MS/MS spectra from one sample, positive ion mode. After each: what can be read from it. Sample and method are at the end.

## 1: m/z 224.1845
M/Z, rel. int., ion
59.0525, 7, 
73.0660, 38, 
89.0594, 4, C4H9O2+ (C6H17NO2 lost)
117.0905, 7, C6H13O2+ (C4H13NO2 lost)
131.1066, 20, C7H15O2+ (C3H11NO2 lost)
133.0867, 5, 
149.0621, 5, 
151.0967, 5, C6H15O4+ (C4H11N lost)
207.1592, 100, C10H23O4+ (NH3 lost)
224.1832, 19, C10H26NO4+ precursor
Call: Ion C10H26NO4+, likely [M+NH4]+ of C10H22O4; structure open. Likely class: Organooxygen compounds. Retention 0.5 min.
Structure candidates for C10H22O4 [M+NH4]+, most likely first: 3-[3-(3-methoxypropoxy)propoxy]propan-1-ol, COCCCOCCCOCCCO 0.14; COCC(C)OCC(C)OCC(C)O 0.10; none of these 0.76

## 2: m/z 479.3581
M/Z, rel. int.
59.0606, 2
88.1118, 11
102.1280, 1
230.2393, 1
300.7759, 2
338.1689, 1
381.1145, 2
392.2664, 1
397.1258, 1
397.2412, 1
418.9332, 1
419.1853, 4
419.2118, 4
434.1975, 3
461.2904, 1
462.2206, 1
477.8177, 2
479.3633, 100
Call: Fragments with one fitting formula: 102.1280 C6H16N+, 88.1118 C5H14N+, 59.0606 C2H7N2+. Retention 0.9 min.

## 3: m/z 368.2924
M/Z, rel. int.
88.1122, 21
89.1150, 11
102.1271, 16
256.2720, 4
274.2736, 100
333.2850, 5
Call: Fragments with one fitting formula: 102.1271 C6H16N+, 88.1122 C5H14N+. Retention 1.2 min.

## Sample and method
Sample origin: Mus musculus
Study design: Male C57BL6 mice were fed control or high-fat diet, some given streptozotocin, and some switched back from high-fat to control chow (diet reversal). Plasma, sciatic nerve and dorsal root ganglia were collected at 16 or 24 weeks of age to study effects on neuropathy by lipidomics.
Time: 24 weeks of age
Material: dorsal root ganglia
Treatment: control diet
Strain: C57BL/6
Dataset: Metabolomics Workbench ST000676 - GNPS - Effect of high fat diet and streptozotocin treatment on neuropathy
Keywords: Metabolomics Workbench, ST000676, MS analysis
